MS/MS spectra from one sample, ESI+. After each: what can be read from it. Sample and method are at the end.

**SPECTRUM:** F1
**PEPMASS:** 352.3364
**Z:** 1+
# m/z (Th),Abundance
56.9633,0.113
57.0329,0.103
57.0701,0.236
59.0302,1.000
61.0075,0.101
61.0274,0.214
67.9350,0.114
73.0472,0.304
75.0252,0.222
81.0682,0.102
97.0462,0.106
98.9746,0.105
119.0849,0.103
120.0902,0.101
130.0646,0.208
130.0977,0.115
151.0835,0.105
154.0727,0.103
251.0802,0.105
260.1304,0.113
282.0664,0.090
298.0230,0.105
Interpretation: By mass alone: 130.0646 C9H8N+, 119.0849 C9H11+, 61.0274 C2H5O2+, 57.0701 C4H9+, 57.0329 C3H5O+. Often a marker: 130.0646 (indole methylene); isomers are possible. No confident formula. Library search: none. Eluted at 22.8 min.

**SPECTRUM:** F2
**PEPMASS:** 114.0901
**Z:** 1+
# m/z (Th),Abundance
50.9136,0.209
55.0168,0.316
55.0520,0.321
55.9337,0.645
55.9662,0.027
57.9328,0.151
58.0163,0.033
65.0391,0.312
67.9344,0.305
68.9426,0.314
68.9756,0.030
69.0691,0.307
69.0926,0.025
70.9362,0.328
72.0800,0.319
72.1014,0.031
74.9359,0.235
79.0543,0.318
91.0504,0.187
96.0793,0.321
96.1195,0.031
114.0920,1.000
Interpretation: Losses from the precursor: H2O to 96.0793, H2O + NH3 to 79.0543, C2H2O to 72.0800, C3H9N to 55.0168. By mass alone: 96.0793 C6H10N+, 72.0800 C4H10N+, 69.0691 C5H9+, 55.0168 C3H3O+. No confident formula. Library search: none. Eluted at 22.9 min.

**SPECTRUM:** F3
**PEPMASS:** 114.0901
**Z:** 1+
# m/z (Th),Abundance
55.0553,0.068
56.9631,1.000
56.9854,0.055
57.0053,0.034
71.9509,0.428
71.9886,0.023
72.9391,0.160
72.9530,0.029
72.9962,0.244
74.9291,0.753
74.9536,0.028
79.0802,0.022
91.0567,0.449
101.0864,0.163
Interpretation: Ion formula C6H12NO+; adduct and structure open. A better scan would help confirm this. Much of the strong signal is not assigned to this ion. Eluted at 22.9 min.

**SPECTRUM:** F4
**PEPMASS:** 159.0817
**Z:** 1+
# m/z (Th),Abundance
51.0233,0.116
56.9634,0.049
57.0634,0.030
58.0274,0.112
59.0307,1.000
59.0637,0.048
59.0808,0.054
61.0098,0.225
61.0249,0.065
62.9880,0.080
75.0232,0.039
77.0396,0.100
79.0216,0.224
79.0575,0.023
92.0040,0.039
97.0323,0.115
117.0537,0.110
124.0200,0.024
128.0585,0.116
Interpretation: By mass alone: 51.0233 C4H3+. No confident formula. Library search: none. Eluted at 23.0 min.

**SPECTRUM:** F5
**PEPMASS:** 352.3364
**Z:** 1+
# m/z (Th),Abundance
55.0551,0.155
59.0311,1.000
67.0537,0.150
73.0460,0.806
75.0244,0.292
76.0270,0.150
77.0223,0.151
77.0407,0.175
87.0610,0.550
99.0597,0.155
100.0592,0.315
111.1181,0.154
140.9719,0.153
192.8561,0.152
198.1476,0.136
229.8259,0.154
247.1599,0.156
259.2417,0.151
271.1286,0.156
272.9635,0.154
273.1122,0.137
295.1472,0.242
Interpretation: By mass alone: 77.0223 C2H5O3+, 67.0537 C5H7+. No confident formula. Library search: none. Eluted at 23.0 min.

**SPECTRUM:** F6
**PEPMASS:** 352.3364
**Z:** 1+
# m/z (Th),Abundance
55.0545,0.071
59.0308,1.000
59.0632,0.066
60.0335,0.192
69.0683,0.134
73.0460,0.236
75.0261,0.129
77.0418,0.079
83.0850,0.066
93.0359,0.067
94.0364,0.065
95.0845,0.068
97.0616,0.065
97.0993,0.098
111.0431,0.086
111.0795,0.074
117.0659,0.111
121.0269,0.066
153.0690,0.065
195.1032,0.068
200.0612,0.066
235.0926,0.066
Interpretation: By mass alone: 95.0845 C7H11+, 83.0850 C6H11+, 69.0683 C5H9+, 55.0545 C4H7+. No confident formula. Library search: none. Eluted at 23.0 min.

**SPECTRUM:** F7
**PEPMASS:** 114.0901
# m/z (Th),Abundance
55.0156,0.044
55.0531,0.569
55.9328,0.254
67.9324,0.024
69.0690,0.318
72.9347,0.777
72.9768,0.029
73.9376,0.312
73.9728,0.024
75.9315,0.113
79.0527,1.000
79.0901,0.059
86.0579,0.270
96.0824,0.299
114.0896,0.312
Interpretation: Ion formula C6H12NO+; adduct and structure open. A better scan would help confirm this. Eluted at 23.0 min.

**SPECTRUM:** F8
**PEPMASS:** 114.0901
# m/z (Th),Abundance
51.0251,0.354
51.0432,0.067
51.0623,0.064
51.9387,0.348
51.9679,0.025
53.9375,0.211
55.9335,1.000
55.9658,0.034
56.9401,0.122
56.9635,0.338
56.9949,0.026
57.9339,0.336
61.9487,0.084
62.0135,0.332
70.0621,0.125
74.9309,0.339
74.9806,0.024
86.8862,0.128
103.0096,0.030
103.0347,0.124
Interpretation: Ion formula probably C6H12NO+. Much of the strong signal is not assigned to this ion. Eluted at 23.0 min.

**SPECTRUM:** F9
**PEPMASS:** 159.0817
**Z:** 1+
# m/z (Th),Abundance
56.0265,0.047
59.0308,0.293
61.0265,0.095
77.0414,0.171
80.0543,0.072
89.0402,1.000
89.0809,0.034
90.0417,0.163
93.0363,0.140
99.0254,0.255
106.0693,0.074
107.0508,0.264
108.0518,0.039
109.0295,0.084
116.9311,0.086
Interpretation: Formula candidates: C8H15OS+, score 0.38. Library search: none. Eluted at 23.1 min.

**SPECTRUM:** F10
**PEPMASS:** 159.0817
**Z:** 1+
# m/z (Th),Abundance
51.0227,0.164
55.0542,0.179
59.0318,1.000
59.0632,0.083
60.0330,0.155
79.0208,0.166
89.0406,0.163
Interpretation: By mass alone: 51.0227 C4H3+. No confident formula. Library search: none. Eluted at 23.1 min.

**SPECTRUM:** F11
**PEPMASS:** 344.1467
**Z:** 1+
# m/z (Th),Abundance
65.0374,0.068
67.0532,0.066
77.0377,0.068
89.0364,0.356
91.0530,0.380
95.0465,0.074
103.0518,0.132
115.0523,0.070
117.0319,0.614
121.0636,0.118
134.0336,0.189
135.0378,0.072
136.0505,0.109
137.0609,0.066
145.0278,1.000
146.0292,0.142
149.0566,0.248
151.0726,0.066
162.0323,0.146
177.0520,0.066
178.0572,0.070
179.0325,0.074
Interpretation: [M+H]+ of C19H21NO5; best candidate, uncertain: n-feruloyl-3-methoxytyramine, COc1cc(C=CC(=O)NCCc2ccc(O)c(OC)c2)ccc1O. Likely class: Cinnamic acids and derivatives. Estimated probability 0.60. Eluted at 23.1 min.
Candidates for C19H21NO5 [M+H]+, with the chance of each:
n-feruloyl-3-methoxytyramine, COc1cc(C=CC(=O)NCCc2ccc(O)c(OC)c2)ccc1O 0.60
other 0.40
Annotated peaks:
65.0374: C5H5+
67.0532: C5H7+
77.0377: C6H5+
91.0530: C7H7+
115.0523: C9H7+
117.0319: C8H5O+
121.0636: C8H9O+
136.0505: C8H8O2+•
145.0278: C9H5O2+
177.0520: C10H9O3+
179.0325: C9H7O4+

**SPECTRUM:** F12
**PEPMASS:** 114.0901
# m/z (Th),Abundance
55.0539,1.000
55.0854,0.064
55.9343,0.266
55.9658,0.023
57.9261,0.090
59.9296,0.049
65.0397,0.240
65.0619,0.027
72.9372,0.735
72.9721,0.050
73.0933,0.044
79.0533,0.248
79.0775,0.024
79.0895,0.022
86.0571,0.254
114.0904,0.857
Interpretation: Ion formula probably C6H12NO+. Eluted at 23.1 min.

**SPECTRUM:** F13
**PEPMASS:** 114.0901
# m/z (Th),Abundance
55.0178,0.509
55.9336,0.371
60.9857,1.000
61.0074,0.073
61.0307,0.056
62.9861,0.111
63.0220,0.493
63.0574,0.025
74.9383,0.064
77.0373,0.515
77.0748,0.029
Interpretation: Ion formula probably C6H12NO+. A better scan would help confirm this. Much of the strong signal is not assigned to this ion. Eluted at 23.1 min.

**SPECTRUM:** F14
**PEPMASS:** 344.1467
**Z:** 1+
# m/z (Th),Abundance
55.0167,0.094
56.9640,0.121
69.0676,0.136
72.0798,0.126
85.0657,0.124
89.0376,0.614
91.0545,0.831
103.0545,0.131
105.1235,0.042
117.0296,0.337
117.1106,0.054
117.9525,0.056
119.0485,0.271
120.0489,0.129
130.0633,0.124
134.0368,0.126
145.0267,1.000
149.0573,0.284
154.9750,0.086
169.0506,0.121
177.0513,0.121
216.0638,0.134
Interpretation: [M+H]+ of C19H21NO5; best candidate, uncertain: n-feruloyl-3-methoxytyramine, COc1cc(C=CC(=O)NCCc2ccc(O)c(OC)c2)ccc1O. Likely class: Cinnamic acids and derivatives. Estimated probability 0.59. Eluted at 23.1 min.
Candidates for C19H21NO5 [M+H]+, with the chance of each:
n-feruloyl-3-methoxytyramine, COc1cc(C=CC(=O)NCCc2ccc(O)c(OC)c2)ccc1O 0.59
other 0.41
Annotated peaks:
55.0167: C3H3O+
72.0798: C4H10N+
89.0376: C7H5+
91.0545: C7H7+
119.0485: C8H7O+
130.0633: C9H8N+
145.0267: C9H5O2+
169.0506: C11H7NO+•
216.0638: C12H10NO3+

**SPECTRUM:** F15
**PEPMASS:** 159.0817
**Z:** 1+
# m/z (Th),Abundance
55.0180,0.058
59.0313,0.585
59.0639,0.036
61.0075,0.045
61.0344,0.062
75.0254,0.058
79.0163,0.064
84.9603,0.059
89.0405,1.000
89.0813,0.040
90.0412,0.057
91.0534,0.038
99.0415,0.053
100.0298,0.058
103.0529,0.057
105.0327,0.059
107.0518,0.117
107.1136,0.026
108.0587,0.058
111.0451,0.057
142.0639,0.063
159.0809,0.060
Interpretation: By mass alone: 55.0180 C3H3O+. No confident formula. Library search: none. Eluted at 23.1 min.

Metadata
Sample origin: Brachypodium distachyon
Instrument: 6520 Quadrupole Time-of-Flight LC/MS
Material: plant growth solution
Strain: Bd21 and SBW25
Study: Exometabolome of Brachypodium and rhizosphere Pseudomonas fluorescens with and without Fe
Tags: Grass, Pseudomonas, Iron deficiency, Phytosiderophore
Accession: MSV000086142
